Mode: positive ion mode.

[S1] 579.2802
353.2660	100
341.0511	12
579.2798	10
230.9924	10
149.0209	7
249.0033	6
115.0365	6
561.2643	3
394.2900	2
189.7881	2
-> Likely the lipid SQMG 16:0 (C25H48O11S, [M+Na]+). Retention 286 s.
Peaks:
  579.2798 = precursor
  353.2660 = C19H38NaO4+
  341.0511 = C9H18NaO10S+
  115.0365 = C3H8NaO3+

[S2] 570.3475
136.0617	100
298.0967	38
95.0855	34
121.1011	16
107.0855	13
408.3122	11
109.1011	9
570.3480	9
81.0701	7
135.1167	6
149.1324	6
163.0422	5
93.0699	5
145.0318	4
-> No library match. No formula scored well. By mass alone: 149.1324 C11H17+, 136.0617 C5H6N5+, 135.1167 C10H15+, 121.1011 C9H13+, 109.1011 C8H13+, 107.0855 C8H11+, 95.0855 C7H11+, 81.0701 C6H9+. Commonly read as 136.0617 (protonated adenine), though other structures fit. Retention 287 s.

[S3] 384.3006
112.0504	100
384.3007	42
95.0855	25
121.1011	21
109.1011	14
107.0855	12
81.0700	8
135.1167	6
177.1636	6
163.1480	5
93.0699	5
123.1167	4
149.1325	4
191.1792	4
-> C24H38N3O+; most likely C24H37N3O as [M+H]+. No structure assigned. Retention 287 s.
Peaks:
  384.3007 = precursor
  191.1792 = C14H23+
  177.1636 = C13H21+
  163.1480 = C12H19+
  149.1325 = C11H17+
  135.1167 = C10H15+
  123.1167 = C9H15+
  121.1011 = C9H13+
  112.0504 = C4H6N3O+
  109.1011 = C8H13+
  107.0855 = C8H11+
  95.0855 = C7H11+
  93.0699 = C7H9+
  81.0700 = C6H9+

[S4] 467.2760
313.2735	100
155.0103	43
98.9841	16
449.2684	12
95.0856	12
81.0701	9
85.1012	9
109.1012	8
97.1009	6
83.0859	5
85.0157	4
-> Best ion formula, uncertain: C22H44O8P+. Retention 292 s.
Peaks:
  313.2735 = C19H37O3+
  155.0103 = C3H8O5P+
  109.1012 = C8H13+
  98.9841 = H4O4P+
  97.1009 = C7H13+
  95.0856 = C7H11+
  85.1012 = C6H13+
  83.0859 = C6H11+
  81.0701 = C6H9+

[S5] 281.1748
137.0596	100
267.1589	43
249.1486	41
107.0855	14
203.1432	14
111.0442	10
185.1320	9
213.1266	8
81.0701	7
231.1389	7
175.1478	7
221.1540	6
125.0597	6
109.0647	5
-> C16H25O4+; most likely C16H24O4 as [M+H]+. No structure assigned. Retention 292 s.
Peaks:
  267.1589 = C15H23O4+ loss of CH2
  249.1486 = C15H21O3+ loss of CH4O
  231.1389 = C15H19O2+ loss of CH6O2
  221.1540 = C14H21O2+ loss of C2H4O2
  213.1266 = C15H17O+ loss of CH8O3
  203.1432 = C14H19O+ loss of C2H6O3
  185.1320 = C14H17+ loss of C2H8O4
  175.1478 = C13H19+
  137.0596 = C8H9O2+
  125.0597 = C7H9O2+
  111.0442 = C6H7O2+
  109.0647 = C7H9O+
  107.0855 = C8H11+
  81.0701 = C6H9+

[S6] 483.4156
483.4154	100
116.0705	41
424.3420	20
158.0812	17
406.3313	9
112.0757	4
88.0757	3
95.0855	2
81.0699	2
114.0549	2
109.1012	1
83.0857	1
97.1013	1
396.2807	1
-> Best ion formula, uncertain: C28H55N2O4+. Retention 297 s.
Peaks:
  483.4154 = precursor
  424.3420 = C25H46NO4+ loss of C3H9N
  406.3313 = C25H44NO3+ loss of C3H11NO
  158.0812 = C7H12NO3+
  116.0705 = C5H10NO2+
  112.0757 = C6H10NO+
  95.0855 = C7H11+
  88.0757 = C4H10NO+

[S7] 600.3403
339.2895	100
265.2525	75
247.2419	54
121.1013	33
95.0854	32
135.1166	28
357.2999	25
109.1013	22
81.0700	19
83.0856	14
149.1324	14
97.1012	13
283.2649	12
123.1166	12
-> A weak lead: SQMG 18:1, C27H50O11S, [M+NH4]+. Retention 299 s.
Peaks:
  357.2999 = C21H41O4+
  339.2895 = C21H39O3+
  265.2525 = C18H33O+
  247.2419 = C18H31+
  149.1324 = C11H17+
  135.1166 = C10H15+
  123.1166 = C9H15+
  121.1013 = C9H13+
  109.1013 = C8H13+
  97.1012 = C7H13+
  95.0854 = C7H11+
  83.0856 = C6H11+
  81.0700 = C6H9+

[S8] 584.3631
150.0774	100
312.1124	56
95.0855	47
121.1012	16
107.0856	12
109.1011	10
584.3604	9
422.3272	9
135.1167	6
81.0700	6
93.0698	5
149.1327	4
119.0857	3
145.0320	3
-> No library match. No formula scored well. By mass alone: 150.0774 C6H8N5+, 135.1167 C10H15+, 121.1012 C9H13+, 109.1011 C8H13+, 107.0856 C8H11+, 95.0855 C7H11+, 81.0700 C6H9+. Retention 300 s.

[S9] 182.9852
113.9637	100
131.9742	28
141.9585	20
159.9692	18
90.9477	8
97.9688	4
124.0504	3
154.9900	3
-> Likely inorganic or metal-containing ion. Retention 300 s.

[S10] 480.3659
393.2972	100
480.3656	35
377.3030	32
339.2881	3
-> Best ion formula, uncertain: C26H51NNaO5+. A better scan would help confirm this. Retention 302 s.
Peaks:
  480.3656 = precursor
  393.2972 = C22H42NaO4+ loss of C4H9NO
  377.3030 = C22H42NaO3+

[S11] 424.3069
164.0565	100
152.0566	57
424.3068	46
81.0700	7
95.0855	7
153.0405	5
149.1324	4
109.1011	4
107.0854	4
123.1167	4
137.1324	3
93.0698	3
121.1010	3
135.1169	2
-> Best ion formula, uncertain: C25H38N5O+. Retention 306 s.
Possible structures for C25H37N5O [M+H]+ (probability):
  C=C1CCCC2C1(C)CCC(C)C2(C)CCC1(C)CCn2cnc3ncnc(c32)N1O: 17%
  C=C1CCC2C(C)(C)CCCC2(C)C1CCC(C)=CCn1c(=O)[nH]c2ncnc(N)c21 (in silico): 6%
  none of these: 77%
Peaks:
  424.3068 = precursor
  164.0565 = C6H6N5O+
  152.0566 = C5H6N5O+
  149.1324 = C11H17+
  109.1011 = C8H13+
  107.0854 = C8H11+
  95.0855 = C7H11+
  81.0700 = C6H9+

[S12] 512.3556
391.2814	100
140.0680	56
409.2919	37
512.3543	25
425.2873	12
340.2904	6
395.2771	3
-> Best ion formula, uncertain: C26H51NNaO7+. Another ion of the same compound would help confirm this. Retention 307 s.
Peaks:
  512.3543 = precursor
  425.2873 = C22H42NaO6+ loss of C4H9NO
  409.2919 = C22H42NaO5+
  391.2814 = C22H40NaO4+
  140.0680 = C5H11NNaO2+

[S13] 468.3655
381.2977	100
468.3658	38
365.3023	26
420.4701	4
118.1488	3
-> Best ion formula, uncertain: C25H51NNaO5+. Retention 308 s.
Peaks:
  468.3658 = precursor
  381.2977 = C21H42NaO4+ loss of C4H9NO
  365.3023 = C21H42NaO3+

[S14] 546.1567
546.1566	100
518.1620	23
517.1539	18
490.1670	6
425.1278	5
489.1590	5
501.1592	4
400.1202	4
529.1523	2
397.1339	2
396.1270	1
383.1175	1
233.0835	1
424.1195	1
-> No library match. Tentative formulas, best first: C21H28N3O14+ (score 0.10, explains 100%). Mass differences fit CO to 518.1620. Retention 309 s.

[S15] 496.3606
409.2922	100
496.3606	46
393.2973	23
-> Best ion formula, uncertain: C26H51NNaO6+. A better scan would help confirm this. Retention 309 s.
Peaks:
  496.3606 = precursor
  409.2922 = C22H42NaO5+ loss of C4H9NO
  393.2973 = C22H42NaO4+

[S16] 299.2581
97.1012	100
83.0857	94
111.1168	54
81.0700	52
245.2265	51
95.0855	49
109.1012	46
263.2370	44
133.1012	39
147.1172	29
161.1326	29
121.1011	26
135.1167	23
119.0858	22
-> C18H35O3+; most likely C18H34O3 as [M+H]+. No structure assigned. Retention 312 s.
Possible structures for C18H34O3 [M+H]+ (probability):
  FA 18:1+1O, CCCCCCCCC1OC1CCCCCCCC(=O)O: 15%
  10-Oxooctadecanoic acid, CCCCCCCCC(=O)CCCCCCCCC(=O)O: 5%
  12-Oxooctadecanoic acid, CCCCCCC(=O)CCCCCCCCCCC(=O)O: 4%
  none of these: 76%
Peaks:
  263.2370 = C18H31O+ loss of 2 H2O
  245.2265 = C18H29+ loss of 3 H2O
  161.1326 = C12H17+
  147.1172 = C11H15+
  135.1167 = C10H15+
  133.1012 = C10H13+
  121.1011 = C9H13+
  119.0858 = C9H11+
  111.1168 = C8H15+
  109.1012 = C8H13+
  97.1012 = C7H13+
  95.0855 = C7H11+
  83.0857 = C6H11+
  81.0700 = C6H9+

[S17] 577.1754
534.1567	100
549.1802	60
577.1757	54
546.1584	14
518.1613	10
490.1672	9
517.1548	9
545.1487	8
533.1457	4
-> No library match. Tentative formulas, best first: C24H33O16+ (score 0.82, explains 94%). The first would be C24H32O16 as [M+H]+. Assuming C24H33O16+: peaks explained: 549.1802 C23H33O15+, 545.1487 C23H29O15+, 517.1548 C22H29O14+. Mass differences fit CO to 549.1802. Retention 315 s.

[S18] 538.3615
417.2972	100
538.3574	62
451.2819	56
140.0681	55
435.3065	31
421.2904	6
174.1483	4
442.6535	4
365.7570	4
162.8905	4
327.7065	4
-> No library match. Tentative formulas, best first: C30H49N3NaO4+ (score 0.10, explains 82%). Retention 318 s.

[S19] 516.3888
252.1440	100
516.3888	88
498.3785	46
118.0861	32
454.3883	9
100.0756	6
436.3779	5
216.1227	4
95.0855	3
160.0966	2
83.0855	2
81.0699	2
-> [M+H]+ of C28H53NO7; a weak lead is LDGCC 18:1, CCCCCCCCC=CCCCCCCCC(=O)OCC(O)COC(OCC[N+](C)(C)C)C(=O)[O-] or something close to it. Retention 320 s.
Possible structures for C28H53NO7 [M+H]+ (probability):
  LDGCC 18:1, CCCCCCCCC=CCCCCCCCC(=O)OCC(O)COC(OCC[N+](C)(C)C)C(=O)[O-]: 28%
  none of these: 72%
Peaks:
  516.3888 = precursor
  498.3785 = C28H52NO6+ loss of H2O
  454.3883 = C27H52NO4+ loss of CH2O3
  436.3779 = C27H50NO3+ loss of CH4O4
  252.1440 = C10H22NO6+
  118.0861 = C5H12NO2+
  100.0756 = C5H10NO+

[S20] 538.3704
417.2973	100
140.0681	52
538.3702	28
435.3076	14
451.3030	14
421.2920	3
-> Best ion formula, uncertain: C28H53NNaO7+. A better scan would help confirm this. Retention 320 s.
Peaks:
  538.3702 = precursor
  451.3030 = C24H44NaO6+ loss of C4H9NO
  435.3076 = C24H44NaO5+
  417.2973 = C24H42NaO4+
  140.0681 = C5H11NNaO2+

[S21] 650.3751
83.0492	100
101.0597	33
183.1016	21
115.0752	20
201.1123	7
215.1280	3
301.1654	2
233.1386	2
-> C31H56NO13+; most likely C31H52O13 as [M+NH4]+. No structure assigned. Retention 330 s.
Possible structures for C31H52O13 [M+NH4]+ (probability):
  COC(=O)C(OC(=O)C(OC(=O)C(OC(=O)C(OC(=O)C(OC(=O)C(O)C(C)C)C(C)C)C(C)C)C(C)C)C(C)C)C(C)C: 10%
  none of these: 90%
Peaks:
  201.1123 = C10H17O4+
  183.1016 = C10H15O3+
  115.0752 = C6H11O2+
  101.0597 = C5H9O2+
  83.0492 = C5H7O+

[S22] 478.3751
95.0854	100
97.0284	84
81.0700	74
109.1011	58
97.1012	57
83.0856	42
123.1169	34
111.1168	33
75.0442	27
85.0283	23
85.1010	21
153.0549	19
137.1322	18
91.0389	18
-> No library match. Tentative formulas, best first: C25H52NO7+ (score 0.34, explains 100%). By mass alone: 153.0549 C8H9O3+, 137.1322 C10H17+, 123.1169 C9H15+, 111.1168 C8H15+, 109.1011 C8H13+, 97.1012 C7H13+, 97.0284 C5H5O2+, 95.0854 C7H11+, 91.0389 C3H7O3+, 85.1010 C6H13+, 85.0283 C4H5O2+, 83.0856 C6H11+, 81.0700 C6H9+, 75.0442 C3H7O2+. Retention 335 s.

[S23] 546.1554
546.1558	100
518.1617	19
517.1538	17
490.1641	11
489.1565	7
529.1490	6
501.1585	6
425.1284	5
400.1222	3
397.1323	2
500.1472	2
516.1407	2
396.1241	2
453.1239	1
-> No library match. Tentative formulas, best first: C28H29NNaO7S+ (score 0.16, explains 82%). Mass differences fit CO to 518.1617. Retention 339 s.

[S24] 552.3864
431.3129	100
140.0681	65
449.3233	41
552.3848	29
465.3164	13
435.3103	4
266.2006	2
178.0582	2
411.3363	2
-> Best ion formula, uncertain: C29H55NNaO7+. Retention 341 s.
Peaks:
  552.3848 = precursor
  449.3233 = C25H46NaO5+
  431.3129 = C25H44NaO4+
  140.0681 = C5H11NNaO2+

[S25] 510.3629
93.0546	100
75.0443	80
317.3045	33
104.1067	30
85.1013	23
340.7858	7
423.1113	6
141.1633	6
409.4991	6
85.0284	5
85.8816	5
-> Best ion formula, uncertain: C25H52NO9+. Retention 344 s.
Peaks:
  317.3045 = C19H41O3+
  141.1633 = C10H21+
  93.0546 = C3H9O3+
  85.1013 = C6H13+
  85.0284 = C4H5O2+
  75.0443 = C3H7O2+

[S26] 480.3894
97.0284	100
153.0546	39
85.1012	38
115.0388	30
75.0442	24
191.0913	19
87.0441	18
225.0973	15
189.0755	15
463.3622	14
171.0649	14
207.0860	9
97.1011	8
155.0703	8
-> [M+NH4]+ of C25H50O7; a weak lead is sacrotride A, CCCCCCC(C)CCCCCCCCCOCC(O)COC1C(O)C(O)C(O)C1O or something close to it. Retention 349 s.
Possible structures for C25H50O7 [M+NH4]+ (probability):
  sacrotride A, CCCCCCC(C)CCCCCCCCCOCC(O)COC1C(O)C(O)C(O)C1O: 39%
  CC(C)CCCCCCCCCCCCCCOCC(O)COC1C(O)C(O)C(O)C1O: 9%
  none of these: 52%
Peaks:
  463.3622 = C25H51O7+ loss of NH3
  225.0973 = C8H17O7+
  207.0860 = C8H15O6+
  191.0913 = C8H15O5+
  189.0755 = C8H13O5+
  171.0649 = C8H11O4+
  155.0703 = C8H11O3+
  153.0546 = C8H9O3+
  115.0388 = C5H7O3+
  97.1011 = C7H13+
  97.0284 = C5H5O2+
  87.0441 = C4H7O2+
  85.1012 = C6H13+
  75.0442 = C3H7O2+

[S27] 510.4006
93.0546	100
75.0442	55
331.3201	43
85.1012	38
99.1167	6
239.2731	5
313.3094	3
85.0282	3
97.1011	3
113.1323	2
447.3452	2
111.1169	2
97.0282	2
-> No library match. Tentative formulas, best first: C26H56NO8+ (score 0.60, explains 88%). The first would be C26H52O8 as [M+NH4]+. Assuming C26H56NO8+: assigned ions: 331.3201 C20H43O3+, 239.2731 C17H35+, 99.1167 C7H15+, 93.0546 C3H9O3+, 85.1012 C6H13+, 75.0442 C3H7O2+. Retention 349 s.

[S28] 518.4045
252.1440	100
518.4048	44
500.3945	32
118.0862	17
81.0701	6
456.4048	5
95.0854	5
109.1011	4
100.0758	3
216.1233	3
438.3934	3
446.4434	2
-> Best ion formula, uncertain: C28H56NO7+. The call may need more than this one scan. Retention 352 s.
Peaks:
  518.4048 = precursor
  500.3945 = C28H54NO6+ loss of H2O
  456.4048 = C27H54NO4+ loss of CH2O3
  252.1440 = C10H22NO6+
  95.0854 = C7H11+
  81.0701 = C6H9+

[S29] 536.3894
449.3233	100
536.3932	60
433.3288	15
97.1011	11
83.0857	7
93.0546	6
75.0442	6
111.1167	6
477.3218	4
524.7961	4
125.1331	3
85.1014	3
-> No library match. No formula scored well. By mass alone: 111.1167 C8H15+, 97.1011 C7H13+, 93.0546 C3H9O3+, 83.0857 C6H11+, 75.0442 C3H7O2+. Retention 355 s.

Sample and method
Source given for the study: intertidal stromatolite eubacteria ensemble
Instrument: Q Exactive
Preparation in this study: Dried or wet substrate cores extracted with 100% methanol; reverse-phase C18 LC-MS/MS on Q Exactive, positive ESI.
Core depth: bottom
Method: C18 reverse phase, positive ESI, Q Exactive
Extract: methanol (100%)
Time: day 2
Material: stromatolite substrate core
Setting: Lower of pool
Project: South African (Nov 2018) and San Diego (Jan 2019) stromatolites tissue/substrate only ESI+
